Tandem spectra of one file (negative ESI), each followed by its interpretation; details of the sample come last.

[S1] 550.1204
169.014|100 <C7H5O5->
532.110|86 <C24H22NO13- (loss of H2O)>
125.024|86 <C6H5O3->
550.120|84 <C24H24NO14- precursor>
300.999|69
398.110|63 <C17H20NO10->
87.009|62 <C3H3O3->
271.046|58 <C11H11O8->
275.019|43 <C13H7O7->
211.025|40 <C9H7O6->
71.014|30 <C3H3O2->
174.056|30 <C10H8NO2->
182.976|28
123.009|25
401.072|25 <C16H17O12->
148.040|24 <C8H6NO2->
507.079|21 <C22H19O14- (loss of C2H5N)>
249.040|20
313.057|20 <C13H13O9->
96.960|20
168.007|19 <C7H4O5-•>
488.120|19 <C23H22NO11- (loss of CH2O3)>
59.014|15 <C2H3O2->
107.014|15
144.046|15 <C9H6NO->
92.051|15 <C6H6N->
89.024|15 <C3H5O3->
101.024|14 <C4H5O3->
ID: Tentative composition C24H24NO14-. Confidence 0.84. CE 27.5.

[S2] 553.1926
553.193|100 <C26H33O13- precursor>
169.014|35 <C7H5O5->
125.025|22 <C6H5O3->
271.046|21 <C11H11O8->
211.025|16 <C9H7O6->
123.009|13
168.007|7 <C7H4O5-•>
535.182|7 <C26H31O12- (loss of H2O)>
151.004|7
107.014|6
59.014|5 <C2H3O2->
139.004|5
140.012|4 <C6H4O4-•>
71.014|4 <C3H3O2->
523.181|3
313.058|2 <C13H13O9->
124.017|2
331.067|2 <C13H15O10->
111.009|2 <C5H3O3->
89.024|2 <C3H5O3->
136.988|2
95.014|1 <C5H3O2->
122.037|1
101.024|1
113.025|1
127.004|1
191.107|1
67.019|1
ID: [M-H]- of C26H34O13; a weak lead is CC(C=CC1(O)C2(C)COC1(C)CC(=O)C2)OC1OC(COC(=O)c2cc(O)c(O)c(O)c2)C(O)C(O)C1O or something close to it. Confidence 0.51. CE 27.5.
Ranked candidates for C26H34O13 [M-H]-: CC(C=CC1(O)C2(C)COC1(C)CC(=O)C2)OC1OC(COC(=O)c2cc(O)c(O)c(O)c2)C(O)C(O)C1O, p=34%; none of these, p=66%

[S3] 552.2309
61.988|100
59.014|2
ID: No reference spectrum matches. Ranked ion formulas (unconfirmed): C23H38NO14- (score 0.59, explains 87%). CE 27.5.

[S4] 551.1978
88.988|100 <C2HO4->
169.015|27 <C7H5O5->
61.988|26
125.025|20 <C6H5O3->
89.024|19 <C3H5O3->
123.009|18
60.993|18 <CHO3->
59.014|16 <C2H3O2->
96.960|11
151.004|10
71.014|9 <C3H3O2->
139.041|8 <C7H7O3->
183.066|7 <C9H11O4->
101.025|6 <C4H5O3->
168.007|6
124.017|6
137.025|6 <C7H5O3->
139.004|6
140.012|4
211.026|4 <C9H7O6->
107.014|4
111.009|4
87.009|4
88.004|4
113.025|3
85.030|3
165.056|3
477.181|3
ID: Tentative composition C23H35O15-. Confidence 0.51. CE 27.5.

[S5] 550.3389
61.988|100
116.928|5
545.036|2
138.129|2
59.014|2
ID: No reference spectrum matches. Ranked ion formulas (unconfirmed): C30H48NO8- (score 0.81, explains 66%). CE 27.5.

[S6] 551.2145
61.988|100
59.014|69 <C2H3O2->
124.017|62 <C6H4O3-•>
125.025|62 <C6H5O3->
169.014|60 <C7H5O5->
139.040|55 <C7H7O3->
123.009|54
71.014|36 <C3H3O2->
151.004|30
187.113|28 <C13H15O->
101.024|25 <C4H5O3->
96.960|22
189.092|20 <C12H13O2->
163.040|19 <C9H7O3->
211.025|19 <C9H7O6->
89.025|19 <C3H5O3->
107.014|19
139.004|17
113.024|17 <C5H5O3->
85.030|17 <C4H5O2->
161.097|16 <C11H13O->
205.124|16 <C13H17O2->
165.019|16 <C8H5O4->
73.030|15 <C3H5O2->
183.030|15 <C8H7O5->
168.007|15 <C7H4O5-•>
137.024|14 <C7H5O3->
243.123|12
ID: Tentative composition C27H35O12-. Confidence 0.78. CE 27.5.

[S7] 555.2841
555.284|100 <C25H47O11S- precursor>
80.965|55 <HO3S->
225.007|15 <C6H9O7S->
94.981|14 <CH3O3S->
164.986|9 <C4H5O5S->
79.957|7
152.986|7 <C3H5O5S->
71.014|5 <C3H3O2->
148.992|5 <C4H5O4S->
78.986|5 <CH3O2S->
122.976|4 <C2H3O4S->
134.976|4 <C3H3O4S->
106.981|3 <C2H3O3S->
206.997|3 <C6H7O6S->
125.024|3 <C6H5O3->
255.233|3 <C16H31O2->
87.009|3 <C3H3O3->
85.030|2 <C4H5O2->
101.024|2 <C4H5O3->
299.045|2 <C9H15O9S->
243.017|2
73.029|2
97.029|1
182.996|1
136.991|1
ID: Tentatively the lipid SQMG 16:0 (C25H48O11S, [M-H]-). Confidence 0.62. CE 27.5.

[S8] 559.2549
423.218|100 <C26H31O5->
135.030|45 <C4H7O5->
411.217|23 <C25H31O5->
75.009|22 <C2H3O3->
395.223|20 <C25H31O4->
441.228|15 <C26H33O6->
413.234|13 <C25H33O5->
424.221|10
163.004|9
137.024|8 <C7H5O3->
469.221|6
89.025|4 <C3H5O3->
176.012|4
135.009|3
425.235|3
437.232|3
65.003|3
190.999|3
109.029|3
59.014|3
72.993|3
397.239|3
439.214|3
385.239|2
192.006|2
301.217|2
412.221|2
467.245|2
ID: Tentative composition C30H39O10-. Confidence 0.84. CE 27.5.

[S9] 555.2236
165.056|100 <C9H9O3->
150.032|83 <C8H6O3-•>
195.066|68 <C10H11O4->
149.024|20 <C8H5O3->
329.139|17 <C19H21O5->
122.038|13 <C7H6O2-•>
341.139|10
507.202|9 <C29H31O8- (loss of CH4O2)>
311.093|6 <C18H15O5->
96.960|6
121.029|6 <C7H5O2->
314.116|5
180.043|5
477.192|5 <C28H29O7- (loss of C2H6O3)>
164.048|4
61.988|4
93.035|4
166.061|4
269.082|4
299.092|3
325.108|3
326.115|3
295.060|3
151.036|2
196.069|2
313.109|2
ID: [M-H]- of C30H36O10; a weak lead is COc1cc(CC2COC(c3ccc(OC(CO)C(O)c4ccc(O)c(OC)c4)c(OC)c3)C2CO)ccc1O or something close to it. Confidence 0.50. CE 27.5.
Ranked candidates for C30H36O10 [M-H]-: COc1cc(CC2COC(c3ccc(OC(CO)C(O)c4ccc(O)c(OC)c4)c(OC)c3)C2CO)ccc1O, p=19%; COc1cc(C(O)C(CO)Oc2ccc(CC3COC(c4ccc(O)c(OC)c4)C3CO)cc2OC)ccc1O, p=3%; none of these, p=78%

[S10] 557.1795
509.218|100
169.014|91 <C7H5O5->
271.046|88 <C11H11O8->
150.032|85 <C8H6O3-•>
165.056|84 <C9H9O3->
361.166|62 <C20H25O6->
125.024|60 <C6H5O3->
521.205|54 <C26H33O11- (loss of HCl)>
211.025|48 <C9H7O6->
149.025|37 <C8H5O3->
300.999|35
121.030|32 <C7H5O2->
331.066|27
61.988|23
195.067|19 <C10H11O4->
122.038|19 <C7H6O2-•>
149.061|17 <C9H9O2->
59.014|14 <C2H3O2->
147.045|14 <C9H7O2->
71.014|14 <C3H3O2->
133.029|13 <C8H5O2->
145.030|12 <C9H5O2->
179.071|12 <C10H11O3->
347.149|11
168.007|11 <C7H4O5-•>
164.048|11 <C9H8O3-•>
134.037|11 <C8H6O2-•>
415.178|10 <C23H27O7->
ID: Tentative composition C26H34ClO11-. Confidence 0.63. CE 27.5.

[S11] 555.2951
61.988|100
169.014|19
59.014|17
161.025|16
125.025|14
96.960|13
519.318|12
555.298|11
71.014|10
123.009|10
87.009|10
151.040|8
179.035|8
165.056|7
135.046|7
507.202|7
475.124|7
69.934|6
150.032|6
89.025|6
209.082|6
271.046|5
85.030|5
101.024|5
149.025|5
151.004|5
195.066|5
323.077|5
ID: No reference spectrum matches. No formula scored well. Losses from the precursor: HCl to 519.318. Fragments with one fitting formula: 125.025 C6H5O3-, 101.024 C4H5O3-, 89.025 C3H5O3-, 87.009 C3H3O3-, 85.030 C4H5O2-, 71.014 C3H3O2-, 59.014 C2H3O2-. CE 27.5.

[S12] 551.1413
88.988|100 <C2HO4->
124.017|36 <C6H4O3-•>
139.040|24 <C7H7O3->
125.025|23 <C6H5O3->
169.014|20 <C7H5O5->
59.014|19 <C2H3O2->
123.009|17
61.988|15
60.993|15 <CHO3->
187.113|12 <C13H15O->
71.014|11 <C3H3O2->
96.960|11
161.097|10 <C11H13O->
151.004|8
168.006|7
189.092|7 <C12H13O2->
211.025|6 <C9H7O6->
89.025|5 <C3H5O3->
101.025|5 <C4H5O3->
135.045|5 <C8H7O2->
205.123|5 <C13H17O2->
207.103|5 <C12H15O3->
87.009|5 <C3H3O3->
139.004|5
249.114|5 <C14H17O4->
85.030|5 <C4H5O2->
113.025|4 <C5H5O3->
161.134|4 <C12H17->
ID: Tentative composition C25H27O14-. Confidence 0.69. CE 27.5.

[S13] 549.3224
549.322|100 <C34H45O6- precursor>
399.254|21 <C25H35O4->
413.270|13 <C26H37O4->
180.043|10 <C9H8O4-•>
387.253|8
137.025|7 <C7H5O3->
134.038|7 <C8H6O2-•>
329.176|6 <C20H25O4->
151.040|6 <C8H7O3->
179.035|6 <C9H7O4->
149.061|5 <C9H9O2->
207.067|4 <C11H11O4->
194.058|3 <C10H10O4-•>
369.280|3 <C25H37O2->
386.246|3
124.016|3 <C6H4O3-•>
153.055|2 <C8H9O3->
123.045|2 <C7H7O2->
303.233|2 <C20H31O2->
107.051|2 <C7H7O->
108.022|2
109.029|2 <C6H5O2->
177.019|2 <C9H5O4->
411.252|2
205.051|2 <C11H9O4->
400.256|2
83.014|2 <C4H3O2->
152.048|2
ID: Tentative composition C34H45O6-. Confidence 0.82. CE 27.5.

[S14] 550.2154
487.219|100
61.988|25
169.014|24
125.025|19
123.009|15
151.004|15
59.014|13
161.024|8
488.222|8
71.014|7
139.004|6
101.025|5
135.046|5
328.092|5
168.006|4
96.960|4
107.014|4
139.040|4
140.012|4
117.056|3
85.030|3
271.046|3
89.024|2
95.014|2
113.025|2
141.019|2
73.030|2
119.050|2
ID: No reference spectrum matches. No formula scored well. Fragments with one fitting formula: 125.025 C6H5O3-, 71.014 C3H3O2-, 59.014 C2H3O2-. CE 27.5.

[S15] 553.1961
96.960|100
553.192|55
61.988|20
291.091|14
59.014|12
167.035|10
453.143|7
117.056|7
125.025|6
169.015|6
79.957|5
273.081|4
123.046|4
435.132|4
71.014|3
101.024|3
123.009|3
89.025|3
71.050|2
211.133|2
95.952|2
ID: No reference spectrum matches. No formula scored well. Fragments with one fitting formula: 167.035 C8H7O4-, 125.025 C6H5O3-, 117.056 C5H9O3-, 59.014 C2H3O2-. CE 27.5.

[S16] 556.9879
300.999|100
254.982|31
477.031|11 <C20H13O14- (loss of SO3)>
175.025|7
302.002|6
71.014|5 <C3H3O2->
80.965|5 <HO3S->
96.960|4
229.014|4
115.004|4
113.025|2
283.997|2
299.992|2
ID: Tentative composition C20H13O17S-. Confidence 0.64. CE 27.5.

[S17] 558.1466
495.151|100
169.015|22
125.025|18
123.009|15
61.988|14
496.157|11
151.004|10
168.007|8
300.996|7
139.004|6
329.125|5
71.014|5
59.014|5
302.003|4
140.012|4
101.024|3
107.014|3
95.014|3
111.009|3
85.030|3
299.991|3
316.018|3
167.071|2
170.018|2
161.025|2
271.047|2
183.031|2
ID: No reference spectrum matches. No formula scored well. Fragments with one fitting formula: 125.025 C6H5O3-. CE 27.5.

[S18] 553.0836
463.088|100 <C21H19O12- (loss of C2H2O4)>
88.988|58 <C2HO4->
300.028|45 <C15H8O7-•>
316.023|41 <C15H8O8-•>
169.014|30 <C7H5O5->
271.023|28
125.024|21 <C6H5O3->
391.175|21
313.057|17 <C13H13O9->
59.014|17 <C2H3O2->
301.034|15
123.009|11
60.993|11 <CHO3->
151.004|11
211.025|11 <C9H7O6->
271.047|10 <C11H11O8->
255.030|9
71.014|9 <C3H3O2->
287.020|8
464.092|8
101.025|7 <C4H5O3->
178.999|6
247.025|6 <C12H7O6->
139.004|6
166.999|6
89.024|5 <C3H5O3->
243.030|5 <C13H7O5->
317.029|5
ID: Tentative composition C23H21O16-. Confidence 0.73. CE 27.5.

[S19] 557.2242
300.999|100
557.226|88 <C26H37O13- precursor>
254.982|30
169.014|29 <C7H5O5->
125.025|19 <C6H5O3->
271.046|19 <C11H11O8->
211.025|18 <C9H7O6->
477.032|12
59.013|10 <C2H3O2->
71.014|10 <C3H3O2->
123.009|9
302.002|8
175.025|8 <C6H7O6->
168.007|7
151.004|6
96.960|6
405.176|5 <C18H29O10->
467.121|5
80.965|5
113.024|5 <C5H5O3->
139.004|4
115.004|4
85.030|3
107.014|3
229.014|3
140.012|3
283.995|3
89.025|3
ID: Ion C26H37O13-, likely [M-H]- of C26H38O13; structure open. Confidence 0.82. CE 27.5.
Ranked candidates for C26H38O13 [M-H]-: CC(C=CC1(O)C(C)(C)CC(O)CC1(C)O)OC1OC(COC(=O)c2cc(O)c(O)c(O)c2)C(O)C(O)C1O, p=14%; none of these, p=86%

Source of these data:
Organism listed for the study: Syzygium hancei
Instrument: Q Exactive
Study: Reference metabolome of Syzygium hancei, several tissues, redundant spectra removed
